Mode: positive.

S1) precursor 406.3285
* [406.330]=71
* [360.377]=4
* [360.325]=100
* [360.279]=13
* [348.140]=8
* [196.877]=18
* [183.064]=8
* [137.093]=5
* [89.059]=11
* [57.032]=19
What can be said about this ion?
Losses from the precursor: CH2O2 to 360.325. By mass alone: 89.059 C4H9O2+. Tentative formulas, best first: C25H44NO3+, score 0.27. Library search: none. tR 53.9 min.

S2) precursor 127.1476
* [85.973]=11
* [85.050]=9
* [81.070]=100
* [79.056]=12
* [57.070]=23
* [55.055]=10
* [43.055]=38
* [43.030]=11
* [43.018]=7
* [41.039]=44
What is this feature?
The ion is C9H19+. Some main peaks are unassigned, so the spectrum may be mixed. tR 54.0 min.

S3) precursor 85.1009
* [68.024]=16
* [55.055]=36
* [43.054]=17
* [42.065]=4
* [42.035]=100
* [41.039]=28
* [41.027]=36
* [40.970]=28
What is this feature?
The ion is C6H13+. Another ion of the same compound would help confirm this. Some main peaks are unassigned, so the spectrum may be mixed. tR 54.3 min.

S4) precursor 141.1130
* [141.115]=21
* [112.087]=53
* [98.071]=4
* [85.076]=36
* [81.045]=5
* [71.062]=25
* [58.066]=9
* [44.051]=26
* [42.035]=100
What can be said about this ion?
Ion formula probably C6H13N4+. Another ion of the same compound would help confirm this. tR 54.3 min.

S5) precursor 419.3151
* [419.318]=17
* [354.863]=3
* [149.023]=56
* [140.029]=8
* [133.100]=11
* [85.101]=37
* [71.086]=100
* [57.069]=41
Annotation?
Tentative formulas, best first: C26H43O4+, score 0.73. Under C26H43O4+: fragment formulas: 149.023 C8H5O3+, 85.101 C6H13+, 71.086 C5H11+, 57.069 C4H9+. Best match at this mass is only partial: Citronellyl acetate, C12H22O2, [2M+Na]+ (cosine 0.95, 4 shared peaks). tR 54.4 min.

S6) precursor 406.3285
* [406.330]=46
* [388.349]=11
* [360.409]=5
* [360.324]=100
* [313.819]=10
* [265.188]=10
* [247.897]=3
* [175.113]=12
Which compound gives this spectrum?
Losses from the precursor: CH2O2 to 360.324. Tentative formulas, best first: C25H44NO3+, score 0.28. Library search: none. tR 54.4 min.

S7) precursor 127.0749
* [109.075]=13
* [85.972]=14
* [85.048]=15
* [81.070]=100 = C6H9+ (CH2O2 lost)
* [65.038]=17 = C5H5+ (C2H6O2 lost)
* [58.065]=11
* [57.070]=14 = C4H9+ (C3H2O2 lost)
* [43.054]=9 = C3H7+ (C4H4O2 lost)
* [43.019]=16 = C2H3O+ (C5H8O lost)
* [41.039]=18 = C3H5+ (C4H6O2 lost)
What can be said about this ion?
Likely formula C7H10O2 ([M+H]+, ion C7H11O2+). tR 54.5 min.

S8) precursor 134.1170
* [92.906]=3
* [88.076]=21 = C4H10NO+ (C2H6O lost)
* [86.096]=100 = C5H12N+ (CH4O2 lost)
* [64.927]=12
What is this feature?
Likely formula C6H15NO2 ([M+H]+, ion C6H16NO2+). tR 54.5 min.

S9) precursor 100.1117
* [100.111]=32
* [72.081]=69 = C4H10N+ (C2H4 lost)
* [55.082]=7
* [55.054]=100 = C4H7+ (C2H7N lost)
Identity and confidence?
Likely formula C6H13N ([M+H]+, ion C6H14N+). tR 54.5 min.

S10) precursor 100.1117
* [83.085]=18 = C6H11+ (NH3 lost)
* [72.080]=19 = C4H10N+ (C2H4 lost)
* [58.065]=31 = C3H8N+ (C3H6 lost)
* [56.979]=27
* [55.054]=49 = C4H7+ (C2H7N lost)
* [55.019]=30
* [44.050]=100 = C2H6N+ (C4H8 lost)
* [41.040]=21
Which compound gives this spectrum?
Likely formula C6H13N ([M+H]+, ion C6H14N+). tR 54.9 min.

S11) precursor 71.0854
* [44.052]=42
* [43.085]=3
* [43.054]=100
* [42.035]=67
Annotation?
The ion is C5H11+. Some main peaks are unassigned, so the spectrum may be mixed. tR 54.9 min.

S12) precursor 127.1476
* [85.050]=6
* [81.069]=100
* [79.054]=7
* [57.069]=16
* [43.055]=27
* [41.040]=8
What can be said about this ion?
The ion is C9H19+. Some main peaks are unassigned, so the spectrum may be mixed. tR 55.1 min.

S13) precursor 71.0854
* [43.084]=4
* [43.075]=5
* [43.055]=68 = C3H7+ (C2H4 lost)
* [42.855]=24
* [41.068]=4
* [41.039]=100 = C3H5+ (C2H6 lost)
Annotation?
The ion is C5H11+. tR 55.5 min.

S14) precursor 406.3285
* [406.328]=59 = precursor
* [378.385]=5
* [365.277]=8
* [362.395]=3
* [360.323]=100 = C22H43NNaO+ (CH2O2 lost)
* [268.059]=6
* [231.032]=4
* [215.093]=11
* [123.081]=8 = C8H11O+
* [100.105]=6
What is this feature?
Ion formula probably C23H45NNaO3+. Another ion of the same compound would help confirm this. tR 55.6 min.

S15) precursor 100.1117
* [100.114]=16
* [83.086]=7 = C6H11+ (NH3 lost)
* [72.081]=12 = C4H10N+ (C2H4 lost)
* [58.961]=11
* [56.048]=6
* [55.054]=100 = C4H7+ (C2H7N lost)
* [44.050]=30 = C2H6N+ (C4H8 lost)
* [44.014]=21
* [42.034]=13 = C2H4N+ (C4H10 lost)
* [41.037]=17
Which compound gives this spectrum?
Likely formula C6H13N ([M+H]+, ion C6H14N+). tR 55.6 min.

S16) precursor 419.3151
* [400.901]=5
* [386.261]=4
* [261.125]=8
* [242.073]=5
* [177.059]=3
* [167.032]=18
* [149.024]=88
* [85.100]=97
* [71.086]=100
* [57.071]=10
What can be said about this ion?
Tentative formulas, best first: C26H43O4+, score 0.79. The first would be C26H42O4 as [M+H]+. Under C26H43O4+: assigned ions: 149.024 C8H5O3+, 85.100 C6H13+, 71.086 C5H11+. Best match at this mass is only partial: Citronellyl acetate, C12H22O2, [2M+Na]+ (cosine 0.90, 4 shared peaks). tR 55.6 min.

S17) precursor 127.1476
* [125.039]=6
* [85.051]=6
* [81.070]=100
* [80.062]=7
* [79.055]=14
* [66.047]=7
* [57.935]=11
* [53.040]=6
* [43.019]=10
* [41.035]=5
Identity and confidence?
Ion formula probably C9H19+. The call may need more than this one scan. Some main peaks are unassigned, so the spectrum may be mixed. tR 55.7 min.

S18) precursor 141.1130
* [141.113]=8 = precursor
* [112.088]=66 = C5H10N3+ (CH3N lost)
* [98.074]=7
* [85.077]=66 = C4H9N2+ (C2H4N2 lost)
* [81.046]=4
* [71.062]=12
* [58.066]=12 = C3H8N+ (C3H5N3 lost)
* [44.051]=26
* [42.062]=4
* [42.035]=100
Annotation?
Ion formula probably C6H13N4+. Another ion of the same compound would help confirm this. tR 56.0 min.

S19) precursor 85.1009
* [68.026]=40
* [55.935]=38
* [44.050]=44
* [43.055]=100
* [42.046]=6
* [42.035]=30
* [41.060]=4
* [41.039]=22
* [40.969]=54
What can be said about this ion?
The ion is C6H13+. Some main peaks are unassigned, so the spectrum may be mixed. tR 56.0 min.

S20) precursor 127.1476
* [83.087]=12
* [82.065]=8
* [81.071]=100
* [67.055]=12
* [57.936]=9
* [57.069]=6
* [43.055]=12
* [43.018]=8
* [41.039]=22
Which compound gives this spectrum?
Ion formula probably C9H19+. The call may need more than this one scan. Some main peaks are unassigned, so the spectrum may be mixed. tR 56.3 min.

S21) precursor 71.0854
* [44.049]=15
* [43.067]=9
* [43.055]=44 = C3H7+ (C2H4 lost)
* [43.020]=27
* [41.064]=5
* [41.039]=100 = C3H5+ (C2H6 lost)
Best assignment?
The ion is C5H11+. A better scan would help confirm this. tR 56.6 min.

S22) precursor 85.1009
* [43.272]=8
* [43.054]=100 = C3H7+ (C3H6 lost)
* [42.891]=4
* [41.387]=5
* [41.039]=57 = C3H5+ (C3H8 lost)
* [40.968]=56
Identity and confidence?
The ion is C6H13+. tR 57.1 min.

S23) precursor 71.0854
* [54.035]=18
* [44.049]=52
* [41.060]=6
* [41.039]=100 = C3H5+ (C2H6 lost)
What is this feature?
The ion is C5H11+. tR 57.2 min.

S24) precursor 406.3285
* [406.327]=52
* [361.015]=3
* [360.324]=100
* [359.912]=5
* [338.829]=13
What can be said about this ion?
Losses from the precursor: CH2O2 to 360.324. Tentative formulas, best first: C20H44N3O5+, score 0.13. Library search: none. tR 57.2 min.

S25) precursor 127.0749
* [109.065]=10 = C7H9O+ (H2O lost)
* [81.071]=100 = C6H9+ (CH2O2 lost)
* [79.054]=17 = C6H7+ (CH4O2 lost)
* [66.046]=8
* [65.038]=9 = C5H5+ (C2H6O2 lost)
* [57.936]=9
* [57.070]=19 = C4H9+ (C3H2O2 lost)
* [43.056]=50
* [43.029]=7
* [41.039]=36 = C3H5+ (C4H6O2 lost)
What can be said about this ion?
Likely formula C7H10O2 ([M+H]+, ion C7H11O2+). tR 57.3 min.

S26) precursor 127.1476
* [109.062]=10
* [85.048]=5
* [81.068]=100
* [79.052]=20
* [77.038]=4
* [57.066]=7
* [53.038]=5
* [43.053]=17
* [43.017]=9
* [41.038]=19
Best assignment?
The ion is C9H19+. Some main peaks are unassigned, so the spectrum may be mixed. tR 57.4 min.

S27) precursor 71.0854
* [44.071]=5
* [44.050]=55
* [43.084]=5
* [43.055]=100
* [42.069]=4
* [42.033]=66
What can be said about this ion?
The ion is C5H11+. tR 57.8 min.

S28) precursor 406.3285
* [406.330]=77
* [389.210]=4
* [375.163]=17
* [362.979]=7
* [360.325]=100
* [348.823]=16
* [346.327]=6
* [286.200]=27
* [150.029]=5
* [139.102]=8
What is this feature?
Losses from the precursor: CH2O2 to 360.325. Tentative formulas, best first: C25H44NO3+, score 0.15. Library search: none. tR 57.8 min.

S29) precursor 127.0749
* [81.070]=100 = C6H9+ (CH2O2 lost)
* [79.054]=20 = C6H7+ (CH4O2 lost)
* [67.055]=20 = C5H7+ (C2H4O2 lost)
* [66.044]=8
* [57.935]=6
* [57.070]=15 = C4H9+ (C3H2O2 lost)
* [53.038]=11 = C4H5+ (C3H6O2 lost)
* [43.055]=25 = C3H7+ (C4H4O2 lost)
* [43.030]=9
* [43.018]=5 = C2H3O+ (C5H8O lost)
Best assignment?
Likely formula C7H10O2 ([M+H]+, ion C7H11O2+). tR 57.9 min.

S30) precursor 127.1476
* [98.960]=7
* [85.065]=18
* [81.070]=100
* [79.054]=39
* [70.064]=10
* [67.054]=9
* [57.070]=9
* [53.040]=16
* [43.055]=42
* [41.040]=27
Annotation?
The ion is C9H19+. Some main peaks are unassigned, so the spectrum may be mixed. tR 57.9 min.

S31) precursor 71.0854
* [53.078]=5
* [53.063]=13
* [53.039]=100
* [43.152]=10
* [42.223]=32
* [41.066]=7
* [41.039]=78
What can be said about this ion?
The ion is C5H11+. Some main peaks are unassigned, so the spectrum may be mixed. tR 58.9 min.

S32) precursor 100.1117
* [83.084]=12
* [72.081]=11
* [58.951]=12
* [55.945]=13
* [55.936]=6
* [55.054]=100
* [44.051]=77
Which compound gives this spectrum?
Ion formula probably C6H14N+. The call may need more than this one scan. tR 58.9 min.

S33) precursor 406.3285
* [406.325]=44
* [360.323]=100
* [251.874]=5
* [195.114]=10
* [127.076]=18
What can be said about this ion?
Losses from the precursor: CH2O2 to 360.323. By mass alone: 127.076 C7H11O2+. Tentative formulas, best first: C20H44N3O5+, score 0.26. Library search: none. tR 59.0 min.

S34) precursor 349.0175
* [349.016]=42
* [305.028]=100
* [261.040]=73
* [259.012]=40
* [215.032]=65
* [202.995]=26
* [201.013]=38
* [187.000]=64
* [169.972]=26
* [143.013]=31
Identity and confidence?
Losses from the precursor: CO2 to 305.028. Tentative formulas, best first: C9H10N4O9P+, score 0.10. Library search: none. tR 59.0 min.

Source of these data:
Species: Homo sapiens
Acquired on: 6545 Q-TOF LC/MS
This injection: a blank or control run
Dataset: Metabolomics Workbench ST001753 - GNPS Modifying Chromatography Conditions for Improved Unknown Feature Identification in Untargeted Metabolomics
